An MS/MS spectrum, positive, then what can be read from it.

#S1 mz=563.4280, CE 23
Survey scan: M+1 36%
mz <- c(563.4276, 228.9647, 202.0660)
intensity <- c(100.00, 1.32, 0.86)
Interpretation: Ion formula C32H60NaO6+; adduct and structure open. Another ion of the same compound would help confirm this. Eluted at 14.1 min.

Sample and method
Organism: Homo sapiens
Instrument: Thermo Orbitrap Exploris 240
Study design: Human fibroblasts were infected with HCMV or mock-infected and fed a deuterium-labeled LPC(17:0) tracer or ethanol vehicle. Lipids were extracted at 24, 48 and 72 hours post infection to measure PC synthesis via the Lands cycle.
Run details: time: 24 hours post infection; strain: HFF-hTERT fibroblasts; material: cultured fibroblast cells; treatment: mock infection; sample source: Primary human fibroblast cells (HFF)
Project: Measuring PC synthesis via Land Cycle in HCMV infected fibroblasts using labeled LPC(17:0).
